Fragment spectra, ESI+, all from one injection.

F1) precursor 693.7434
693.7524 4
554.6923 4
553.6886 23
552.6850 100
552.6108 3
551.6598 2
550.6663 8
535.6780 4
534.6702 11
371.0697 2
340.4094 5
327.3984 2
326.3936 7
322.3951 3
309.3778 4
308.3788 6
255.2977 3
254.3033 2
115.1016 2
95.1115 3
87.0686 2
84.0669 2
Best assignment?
Likely inorganic or metal-containing ion. (p = 0.80). It comes off at 467 s.

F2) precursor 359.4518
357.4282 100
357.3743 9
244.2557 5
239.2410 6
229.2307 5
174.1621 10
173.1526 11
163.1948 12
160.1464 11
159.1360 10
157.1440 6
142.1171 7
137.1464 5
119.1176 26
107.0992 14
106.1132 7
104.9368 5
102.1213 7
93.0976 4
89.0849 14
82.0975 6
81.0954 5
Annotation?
Fragments with one fitting formula: 157.1440 C7H17N4+, 119.1176 C5H15N2O+. No formula scored well. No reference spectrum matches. It comes off at 462 s.

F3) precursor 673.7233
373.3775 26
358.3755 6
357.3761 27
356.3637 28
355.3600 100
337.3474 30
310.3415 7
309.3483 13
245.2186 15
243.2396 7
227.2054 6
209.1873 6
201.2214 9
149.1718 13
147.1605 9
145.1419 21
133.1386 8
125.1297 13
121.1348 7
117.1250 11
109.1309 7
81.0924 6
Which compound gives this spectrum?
Fragments with one fitting formula: 147.1605 C6H19N4+. No formula scored well. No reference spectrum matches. It comes off at 454 s.

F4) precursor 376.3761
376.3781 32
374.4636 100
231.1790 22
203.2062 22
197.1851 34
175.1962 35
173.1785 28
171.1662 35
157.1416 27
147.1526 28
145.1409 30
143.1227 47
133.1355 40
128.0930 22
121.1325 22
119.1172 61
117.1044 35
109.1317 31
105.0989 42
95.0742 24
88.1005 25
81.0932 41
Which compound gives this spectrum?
Fragments with one fitting formula: 119.1172 C5H15N2O+. No formula scored well. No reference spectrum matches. It comes off at 473 s.

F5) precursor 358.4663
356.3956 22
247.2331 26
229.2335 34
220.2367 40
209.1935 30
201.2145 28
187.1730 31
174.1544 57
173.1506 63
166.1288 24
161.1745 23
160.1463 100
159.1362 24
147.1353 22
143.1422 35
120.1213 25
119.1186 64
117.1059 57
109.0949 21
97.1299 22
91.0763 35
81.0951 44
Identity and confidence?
Fragments with one fitting formula: 119.1186 C5H15N2O+, 91.0763 C4H11O2+. No formula scored well. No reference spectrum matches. It comes off at 462 s.

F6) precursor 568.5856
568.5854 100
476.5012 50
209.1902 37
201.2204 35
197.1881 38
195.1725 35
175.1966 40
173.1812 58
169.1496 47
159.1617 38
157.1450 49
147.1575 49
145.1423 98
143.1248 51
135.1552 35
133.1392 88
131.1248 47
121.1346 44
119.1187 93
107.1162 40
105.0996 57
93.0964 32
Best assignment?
Fragments with one fitting formula: 119.1187 C5H15N2O+. No formula scored well. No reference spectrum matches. It comes off at 458 s.

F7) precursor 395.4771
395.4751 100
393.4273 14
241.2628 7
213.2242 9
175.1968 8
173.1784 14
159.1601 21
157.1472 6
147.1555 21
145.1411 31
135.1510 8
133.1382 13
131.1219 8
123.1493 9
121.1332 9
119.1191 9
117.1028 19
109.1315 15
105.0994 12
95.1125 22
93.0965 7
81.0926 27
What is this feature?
Fragments with one fitting formula: 159.1601 C7H19N4+, 119.1191 C5H15N2O+, 117.1028 C5H13N2O+. No formula scored well. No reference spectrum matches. It comes off at 448 s.

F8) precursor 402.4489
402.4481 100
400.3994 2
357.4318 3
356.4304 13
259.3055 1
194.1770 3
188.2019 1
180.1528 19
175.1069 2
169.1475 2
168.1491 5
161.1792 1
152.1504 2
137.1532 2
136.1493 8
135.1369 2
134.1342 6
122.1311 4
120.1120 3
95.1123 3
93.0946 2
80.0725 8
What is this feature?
Fragments with one fitting formula: 120.1120 C4H14N3O+. No formula scored well. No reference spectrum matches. It comes off at 448 s.

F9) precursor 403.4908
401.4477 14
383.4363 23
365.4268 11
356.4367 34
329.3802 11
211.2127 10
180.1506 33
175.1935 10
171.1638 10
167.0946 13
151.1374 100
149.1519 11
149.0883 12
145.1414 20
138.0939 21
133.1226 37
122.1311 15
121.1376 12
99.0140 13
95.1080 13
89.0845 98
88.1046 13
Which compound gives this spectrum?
Fragments with one fitting formula: 133.1226 C7H17O2+. No formula scored well. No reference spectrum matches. It comes off at 453 s.

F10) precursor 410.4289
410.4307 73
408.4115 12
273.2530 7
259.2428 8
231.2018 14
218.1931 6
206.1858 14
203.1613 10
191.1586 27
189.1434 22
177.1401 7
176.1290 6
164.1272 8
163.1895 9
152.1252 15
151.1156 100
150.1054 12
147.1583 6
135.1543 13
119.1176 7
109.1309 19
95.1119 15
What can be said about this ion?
Fragments with one fitting formula: 164.1272 C7H18NO3+, 119.1176 C5H15N2O+. No formula scored well. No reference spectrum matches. It comes off at 466 s.

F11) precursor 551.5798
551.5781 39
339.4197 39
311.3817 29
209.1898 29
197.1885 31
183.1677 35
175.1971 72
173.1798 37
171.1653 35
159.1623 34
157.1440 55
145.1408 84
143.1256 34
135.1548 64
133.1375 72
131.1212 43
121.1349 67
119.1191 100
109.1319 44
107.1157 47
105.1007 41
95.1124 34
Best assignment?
Fragments with one fitting formula: 157.1440 C7H17N4+, 119.1191 C5H15N2O+. No formula scored well. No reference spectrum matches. It comes off at 457 s.

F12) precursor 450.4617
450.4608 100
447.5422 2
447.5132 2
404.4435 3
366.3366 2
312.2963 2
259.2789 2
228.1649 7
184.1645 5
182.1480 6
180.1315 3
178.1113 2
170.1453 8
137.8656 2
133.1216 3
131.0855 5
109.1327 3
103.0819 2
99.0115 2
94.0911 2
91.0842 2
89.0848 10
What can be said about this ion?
Fragments with one fitting formula: 133.1216 C7H17O2+, 131.0855 C10H11+. No formula scored well. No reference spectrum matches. It comes off at 447 s.

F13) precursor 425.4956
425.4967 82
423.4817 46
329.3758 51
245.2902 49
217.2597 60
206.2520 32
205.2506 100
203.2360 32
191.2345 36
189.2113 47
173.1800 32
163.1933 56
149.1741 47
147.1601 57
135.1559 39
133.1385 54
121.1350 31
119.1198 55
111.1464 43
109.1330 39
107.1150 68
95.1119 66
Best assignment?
Fragments with one fitting formula: 147.1601 C6H19N4+. No formula scored well. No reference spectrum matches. It comes off at 437 s.

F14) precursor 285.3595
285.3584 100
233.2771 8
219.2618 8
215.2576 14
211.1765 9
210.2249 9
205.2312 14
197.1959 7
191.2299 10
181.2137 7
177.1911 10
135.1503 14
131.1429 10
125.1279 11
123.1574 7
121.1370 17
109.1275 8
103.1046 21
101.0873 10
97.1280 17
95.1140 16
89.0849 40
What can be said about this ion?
No formula scored well. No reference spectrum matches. It comes off at 439 s.

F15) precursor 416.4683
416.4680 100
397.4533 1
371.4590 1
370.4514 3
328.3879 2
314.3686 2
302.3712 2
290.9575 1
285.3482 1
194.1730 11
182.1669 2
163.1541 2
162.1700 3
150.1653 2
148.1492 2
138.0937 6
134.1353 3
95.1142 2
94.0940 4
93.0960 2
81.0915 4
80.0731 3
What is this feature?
Fragments with one fitting formula: 163.1541 C6H19N4O+, 162.1700 C6H20N5+. No formula scored well. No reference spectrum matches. It comes off at 457 s.

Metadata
Organism: Homo sapiens
Acquired on: maXis
Study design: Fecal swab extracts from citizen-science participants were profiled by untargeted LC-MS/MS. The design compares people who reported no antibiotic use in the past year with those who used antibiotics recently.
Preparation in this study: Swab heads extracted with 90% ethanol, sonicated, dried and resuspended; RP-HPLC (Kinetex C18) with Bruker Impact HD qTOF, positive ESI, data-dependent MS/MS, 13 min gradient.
Material: feces (swab extract)
Extract: 90% ethanol
Method: RP C18 LC-MS/MS positive, maXis qTOF
Dataset: AMG 500 antibiotics 09222016
Keywords: Fecal, American Gut, antibiotic
MassIVE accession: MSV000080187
